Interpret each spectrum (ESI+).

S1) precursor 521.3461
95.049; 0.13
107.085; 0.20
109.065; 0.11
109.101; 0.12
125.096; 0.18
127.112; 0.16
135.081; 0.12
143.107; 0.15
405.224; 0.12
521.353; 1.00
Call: By mass alone: 143.107 C8H15O2+, 135.081 C9H11O+, 127.112 C8H15O+, 125.096 C8H13O+, 109.101 C8H13+, 109.065 C7H9O+, 107.085 C8H11+, 95.049 C6H7O+. RT = 4.2 min

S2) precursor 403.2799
226.217; 1.00 [C14H28NO+]
270.243; 0.48 [C16H32NO2+]
284.222; 0.14 [C16H30NO3+]
Call: Likely formula C20H38N2O6 ([M+H]+, ion C20H39N2O6+). RT = 4.2 min.
Possible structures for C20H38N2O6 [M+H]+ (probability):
  CCCCCCCCCCCC(=O)N(CCO)CCN(CC(=O)O)CC(=O)O, p=0.28
  CCCCCCCCCCCC(=O)NCCN(CCOCC(=O)O)CC(=O)O, p=0.08
  something else, p=0.64

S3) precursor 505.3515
71.049; 0.51 [C4H7O+]
95.085; 0.53 [C7H11+]
107.086; 0.59 [C8H11+]
109.101; 0.45 [C8H13+]
125.096; 1.00 [C8H13O+]
127.112; 0.72 [C8H15O+]
133.101; 0.67 [C10H13+]
143.107; 0.52 [C8H15O2+]
155.107; 0.54 [C9H15O2+]
163.112; 0.72 [C11H15O+]
Call: Best ion formula, uncertain: C30H49O6+. RT = 4.2 min

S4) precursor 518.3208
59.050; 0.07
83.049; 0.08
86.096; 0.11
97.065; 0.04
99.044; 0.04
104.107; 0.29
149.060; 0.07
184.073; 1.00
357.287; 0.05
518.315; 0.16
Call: By mass alone: 104.107 C5H14NO+, 86.096 C5H12N+, 83.049 C5H7O+, 59.050 C3H7O+. RT = 4.3 min

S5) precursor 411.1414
81.070; 0.13 [C6H9+]
93.070; 0.12 [C7H9+]
95.086; 0.11 [C7H11+]
97.101; 0.11 [C7H13+]
107.086; 0.15 [C8H11+]
109.101; 0.12 [C8H13+]
125.096; 0.17 [C8H13O+]
163.112; 0.12 [C11H15O+]
333.242; 0.11
411.142; 1.00 [precursor]
Call: Best ion formula, uncertain: C21H24NaO7+. This scan alone may not settle the call. RT = 4.3 min

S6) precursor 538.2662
89.060; 0.69 [C4H9O2+]
93.070; 0.05 [C7H9+]
105.034; 0.18 [C7H5O+]
133.086; 0.34 [C6H13O3+]
149.060; 1.00 [C9H9O2+]
177.112; 0.18 [C8H17O4+]
184.073; 0.05
193.086; 0.18 [C11H13O3+]
311.147; 0.05
327.124; 0.08
Call: Likely formula C27H36O10 ([M+NH4]+, ion C27H40NO10+). RT = 4.4 min

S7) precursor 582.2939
87.044; 0.03
89.060; 0.55 [C4H9O2+]
105.034; 0.15 [C7H5O+]
131.070; 0.03
133.086; 0.52 [C6H13O3+]
135.044; 0.05 [C8H7O2+]
149.060; 1.00 [C9H9O2+]
177.112; 0.06 [C8H17O4+]
193.086; 0.21 [C11H13O3+]
327.123; 0.09
Call: Best ion formula, uncertain: C29H44NO11+. RT = 4.4 min

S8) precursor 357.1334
85.029; 0.15 [C4H5O2+]
95.086; 0.11 [C7H11+]
105.034; 0.18 [C7H5O+]
109.101; 0.09 [C8H13+]
125.096; 0.08 [C8H13O+]
147.044; 1.00 [C9H7O2+]
149.060; 0.48 [C9H9O2+]
191.070; 0.10 [C11H11O3+]
240.233; 0.15
254.248; 0.81
Call: Likely formula C20H20O6 ([M+H]+, ion C20H21O6+). RT = 4.6 min

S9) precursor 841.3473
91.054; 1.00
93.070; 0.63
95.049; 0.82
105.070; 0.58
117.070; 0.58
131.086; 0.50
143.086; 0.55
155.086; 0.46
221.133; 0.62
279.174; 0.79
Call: By mass alone: 155.086 C12H11+, 143.086 C11H11+, 131.086 C10H11+, 117.070 C9H9+, 105.070 C8H9+, 95.049 C6H7O+, 93.070 C7H9+, 91.054 C7H7+. RT = 4.6 min

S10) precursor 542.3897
59.050; 0.08 [C3H7O+]
69.070; 0.07 [C5H9+]
83.086; 0.05 [C6H11+]
89.060; 0.19 [C4H9O2+]
97.101; 0.04 [C7H13+]
101.060; 1.00 [C5H9O2+]
111.117; 0.06 [C8H15+]
133.086; 0.12 [C6H13O3+]
177.112; 0.04 [C8H17O4+]
327.200; 0.05 [C14H31O8+]
Call: Best ion formula, uncertain: C26H56NO10+. RT = 4.6 min

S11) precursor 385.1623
81.070; 0.05 [C6H9+]
83.086; 0.04 [C6H11+]
93.070; 0.04 [C7H9+]
95.085; 0.10 [C7H11+]
109.101; 0.04 [C8H13+]
119.086; 0.03 [C9H11+]
125.096; 0.05 [C8H13O+]
149.060; 0.19 [C9H9O2+]
213.165; 0.03 [C16H21+]
385.162; 1.00 [precursor]
Call: Best ion formula, uncertain: C20H26NaO6+. This scan alone may not settle the call. RT = 4.7 min

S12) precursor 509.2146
71.049; 0.08 [C4H7O+]
95.086; 0.10 [C7H11+]
107.086; 0.09 [C8H11+]
109.101; 0.10 [C8H13+]
121.101; 0.08 [C9H13+]
125.096; 0.13 [C8H13O+]
127.112; 0.13 [C8H15O+]
133.101; 0.09 [C10H13+]
145.101; 0.07 [C11H13+]
509.215; 1.00 [precursor]
Call: Best ion formula, uncertain: C27H34NaO8+. This scan alone may not settle the call. RT = 4.7 min

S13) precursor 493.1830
71.050; 0.07 [C4H7O+]
95.086; 0.09 [C7H11+]
105.070; 0.06 [C8H9+]
107.085; 0.10 [C8H11+]
109.102; 0.08 [C8H13+]
121.101; 0.07 [C9H13+]
125.096; 0.12 [C8H13O+]
127.112; 0.06 [C8H15O+]
135.081; 0.10 [C9H11O+]
493.183; 1.00 [precursor]
Call: Best ion formula, uncertain: C26H30NaO8+. This scan alone may not settle the call. RT = 4.8 min

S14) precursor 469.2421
59.050; 0.24 [C3H7O+]
81.070; 0.19 [C6H9+]
97.101; 0.20 [C7H13+]
105.034; 0.40 [C7H5O+]
107.086; 0.17 [C8H11+]
125.096; 0.27 [C8H13O+]
133.101; 0.15 [C10H13+]
163.076; 1.00 [C10H11O2+]
173.081; 0.26 [C8H13O4+]
189.113; 0.23 [C9H17O4+]
Call: Best ion formula, uncertain: C24H37O9+. Another ion of the same compound would help confirm this. RT = 4.8 min

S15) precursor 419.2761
57.070; 0.04 [C4H9+]
95.049; 0.04 [C6H7O+]
105.034; 0.19 [C7H5O+]
107.086; 0.04 [C8H11+]
149.060; 0.11 [C9H9O2+]
262.086; 0.17
331.085; 0.09
349.099; 0.04
401.271; 0.04
419.279; 1.00 [precursor]
Call: Best ion formula, uncertain: C23H40NaO5+. Another ion of the same compound would help confirm this. RT = 4.9 min

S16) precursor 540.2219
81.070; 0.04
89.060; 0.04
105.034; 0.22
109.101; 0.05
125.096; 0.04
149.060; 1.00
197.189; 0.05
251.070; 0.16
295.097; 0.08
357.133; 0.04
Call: Ranked ion formulas (unconfirmed): C29H34NO9+ (94% of fragment height). RT = 5.0 min

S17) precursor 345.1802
215.044; 0.04 [C7H13NaO4P+]
226.217; 0.12
233.055; 0.03 [C7H15NaO5P+]
289.118; 0.15 [C11H23NaO5P+ loss of C4H8]
345.180; 1.00 [precursor]
Call: [M+Na]+ of C15H31O5P; best candidate, uncertain: butyl 3-dibutoxyphosphorylpropanoate, CCCCOC(=O)CCP(=O)(OCCCC)OCCCC. Class: Organic phosphonic acids and derivatives. Another ion of the same compound would help confirm this. RT = 5.2 min

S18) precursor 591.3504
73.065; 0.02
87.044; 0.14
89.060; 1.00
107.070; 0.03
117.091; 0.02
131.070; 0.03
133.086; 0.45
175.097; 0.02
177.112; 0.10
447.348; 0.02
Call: By mass alone: 133.086 C6H13O3+, 89.060 C4H9O2+, 87.044 C4H7O2+. Ranked ion formulas (unconfirmed): C31H52NaO9+ (100% of fragment height). RT = 5.9 min

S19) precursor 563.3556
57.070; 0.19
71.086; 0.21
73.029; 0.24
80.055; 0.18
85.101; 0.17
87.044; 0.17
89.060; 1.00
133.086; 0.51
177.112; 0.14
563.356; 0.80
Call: By mass alone: 133.086 C6H13O3+, 89.060 C4H9O2+, 87.044 C4H7O2+, 85.101 C6H13+, 73.029 C3H5O2+, 71.086 C5H11+, 57.070 C4H9+. Ranked ion formulas (unconfirmed): C30H52NaO8+ (67% of fragment height); C32H51O8+ (67% of fragment height). RT = 5.9 min

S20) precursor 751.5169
59.969; 0.04
71.086; 0.05 [C5H11+]
73.029; 0.16 [C3H5O2+]
89.060; 0.11 [C4H9O2+]
133.087; 0.07 [C6H13O3+]
256.098; 0.05
751.518; 1.00 [precursor]
Call: Likely formula C37H76O13 ([M+Na]+, ion C37H76NaO13+). Class: Organooxygen compounds. Another ion of the same compound would help confirm this. RT = 6.0 min

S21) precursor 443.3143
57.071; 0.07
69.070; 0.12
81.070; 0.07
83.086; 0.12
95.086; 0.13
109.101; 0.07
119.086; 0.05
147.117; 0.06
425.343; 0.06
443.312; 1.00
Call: By mass alone: 147.117 C11H15+, 119.086 C9H11+, 109.101 C8H13+, 95.086 C7H11+, 83.086 C6H11+, 81.070 C6H9+, 69.070 C5H9+, 57.071 C4H9+. Ranked ion formulas (unconfirmed): C28H43O4+ (87% of fragment height). RT = 6.6 min

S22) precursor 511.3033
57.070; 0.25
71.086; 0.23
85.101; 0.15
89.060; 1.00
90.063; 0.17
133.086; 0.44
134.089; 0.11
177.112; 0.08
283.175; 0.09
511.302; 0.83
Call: Ranked ion formulas (unconfirmed): C24H48O9P+ (67% of fragment height). The first would be C24H47O9P as [M+H]+. If C24H48O9P+: peaks explained: 177.112 C8H17O4+, 133.086 C6H13O3+, 89.060 C4H9O2+, 85.101 C6H13+, 71.086 C5H11+, 57.070 C4H9+. RT = 6.7 min

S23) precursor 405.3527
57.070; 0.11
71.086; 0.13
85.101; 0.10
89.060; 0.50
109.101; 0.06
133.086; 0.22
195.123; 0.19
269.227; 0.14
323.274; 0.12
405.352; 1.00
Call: By mass alone: 133.086 C6H13O3+, 109.101 C8H13+, 89.060 C4H9O2+, 85.101 C6H13+, 71.086 C5H11+, 57.070 C4H9+. RT = 6.7 min

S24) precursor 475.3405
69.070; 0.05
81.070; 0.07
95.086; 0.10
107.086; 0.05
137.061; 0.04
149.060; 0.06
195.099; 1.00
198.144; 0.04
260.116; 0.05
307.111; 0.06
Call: By mass alone: 107.086 C8H11+, 95.086 C7H11+, 81.070 C6H9+. RT = 6.8 min

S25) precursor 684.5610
57.070; 0.19 [C4H9+]
71.086; 0.27 [C5H11+]
85.101; 0.18 [C6H13+]
87.044; 0.09 [C4H7O2+]
89.060; 1.00
97.101; 0.11 [C7H13+]
133.086; 0.62
177.113; 0.12
186.136; 0.10
548.044; 0.10
Call: [M+NH4]+ of C36H74O10; a weak lead is CCCCCCCCCCCCCCCCCCOCCOCCOCCOCCOCCOCCOCCOCCOCCO or something close to it. RT = 7.4 min.
Possible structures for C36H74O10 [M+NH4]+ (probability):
  CCCCCCCCCCCCCCCCCCOCCOCCOCCOCCOCCOCCOCCOCCOCCO, p=0.53
  something else, p=0.47

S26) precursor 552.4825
57.070; 0.23 [C4H9+]
71.086; 0.27 [C5H11+]
73.065; 0.06 [C4H9O+]
85.101; 0.20 [C6H13+]
89.060; 1.00
97.101; 0.06 [C7H13+]
133.086; 0.51
177.112; 0.11
283.176; 0.10 [C12H27O7+]
535.454; 0.07
Call: [M+NH4]+ of C30H62O7; a weak lead is CCCCCCCCCCCCCCCCCCOCCOCCOCCOCCOCCOCCO or something close to it. Class: Organooxygen compounds. RT = 7.4 min.
Possible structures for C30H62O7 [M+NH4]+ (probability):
  CCCCCCCCCCCCCCCCCCOCCOCCOCCOCCOCCOCCO, p=0.67
  something else, p=0.33

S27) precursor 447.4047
57.070; 0.33 [C4H9+]
57.073; 0.05
59.050; 0.09 [C3H7O+]
71.086; 0.38 [C5H11+]
85.101; 0.28 [C6H13+]
89.060; 1.00
97.101; 0.05 [C7H13+]
107.070; 0.07 [C4H11O3+]
133.086; 0.32
195.122; 0.17 [C8H19O5+]
Call: [M+H]+ of C26H54O5; a weak lead is 2-[2-[2-(2-octadecoxyethoxy)ethoxy]ethoxy]ethanol, CCCCCCCCCCCCCCCCCCOCCOCCOCCOCCO or something close to it. Class: Organooxygen compounds. RT = 7.4 min.
Possible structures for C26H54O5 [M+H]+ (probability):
  2-[2-[2-(2-octadecoxyethoxy)ethoxy]ethoxy]ethanol, CCCCCCCCCCCCCCCCCCOCCOCCOCCOCCO, p=0.53
  something else, p=0.47

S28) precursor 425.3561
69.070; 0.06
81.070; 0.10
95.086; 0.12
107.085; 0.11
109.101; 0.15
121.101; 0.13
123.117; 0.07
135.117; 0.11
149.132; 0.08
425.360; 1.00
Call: By mass alone: 149.132 C11H17+, 135.117 C10H15+, 123.117 C9H15+, 121.101 C9H13+, 109.101 C8H13+, 107.085 C8H11+, 95.086 C7H11+, 81.070 C6H9+, 69.070 C5H9+. Ranked ion formulas (unconfirmed): C25H49N2OS+ (100% of fragment height). RT = 7.4 min

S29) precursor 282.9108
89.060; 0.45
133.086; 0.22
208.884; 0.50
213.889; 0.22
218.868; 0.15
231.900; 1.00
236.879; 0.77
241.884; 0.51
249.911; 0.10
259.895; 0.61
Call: Reads as inorganic or metal-containing ion. RT = 10.3 min

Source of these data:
Sample origin: Homo sapiens
MS platform: Q Exactive
This injection: extract: ethanol-water (1:1); treatment: bacteriophage therapy with antibiotics; clinical group: Staphylococcus aureus device infection; method: C18 reverse phase, positive ESI, Q Exactive; material: skin swab; time: day 11
Title: Bacteriophage
